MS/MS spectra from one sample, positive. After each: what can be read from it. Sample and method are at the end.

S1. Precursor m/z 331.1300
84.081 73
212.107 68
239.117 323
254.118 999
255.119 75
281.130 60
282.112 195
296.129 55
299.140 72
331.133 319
Fragments with one fitting formula: 84.081 C5H10N+. Ranked ion formulas (unconfirmed): C17H19N2O5+ (66% of fragment height). tR 144 s.

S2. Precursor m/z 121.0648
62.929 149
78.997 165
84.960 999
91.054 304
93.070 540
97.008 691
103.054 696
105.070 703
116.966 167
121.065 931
The ion is C8H9O+. tR 45 s.

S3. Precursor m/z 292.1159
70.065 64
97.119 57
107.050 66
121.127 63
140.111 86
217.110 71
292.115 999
Tentative composition C13H19NNaO5+. Another ion of the same compound would help confirm this. tR 152 s.

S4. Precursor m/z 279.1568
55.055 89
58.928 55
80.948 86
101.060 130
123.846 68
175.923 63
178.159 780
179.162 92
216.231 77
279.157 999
Fragments with one fitting formula: 101.060 C5H9O2+, 55.055 C4H7+. tR 210 s.

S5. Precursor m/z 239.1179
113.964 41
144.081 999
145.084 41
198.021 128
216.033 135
Fragments with one fitting formula: 144.081 C10H10N+. Ranked ion formulas (unconfirmed): C15H15N2O+ (37% of fragment height). Top candidate: [M+H]+ of C15H14N2O. tR 155 s.

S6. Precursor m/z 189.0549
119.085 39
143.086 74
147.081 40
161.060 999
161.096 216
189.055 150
Precursor loses CO to 161.060. Ranked ion formulas (unconfirmed): C11H9O3+ (40% of fragment height). tR 143 s.

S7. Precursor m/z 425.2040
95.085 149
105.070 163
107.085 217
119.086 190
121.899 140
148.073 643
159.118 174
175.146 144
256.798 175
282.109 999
Fragments with one fitting formula: 119.086 C9H11+, 107.085 C8H11+, 105.070 C8H9+, 95.085 C7H11+. Ranked ion formulas (unconfirmed): C22H30N2NaO5+ (69% of fragment height). tR 247 s.

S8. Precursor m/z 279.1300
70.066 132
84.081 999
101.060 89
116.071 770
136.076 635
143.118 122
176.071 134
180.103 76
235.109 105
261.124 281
Ranked ion formulas (unconfirmed): C9H19N4O6+ (63% of fragment height). Top candidate: [M+H]+ of C9H18N4O6. Assuming C9H19N4O6+: fragment formulas: 143.118 C7H15N2O+, 136.076 C8H10NO+, 116.071 C5H10NO2+, 101.060 C5H9O2+, 84.081 C5H10N+, 70.066 C4H8N+. tR 37 s.

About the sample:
Species: Rattus norvegicus
Mass spectrometer: Q Exactive
Preparation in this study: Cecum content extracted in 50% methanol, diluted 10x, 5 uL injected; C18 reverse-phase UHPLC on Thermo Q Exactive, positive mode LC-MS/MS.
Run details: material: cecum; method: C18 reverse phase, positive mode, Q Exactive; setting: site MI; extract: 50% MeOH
Project: CMI - SEED - Cecum Metabolomics
MassIVE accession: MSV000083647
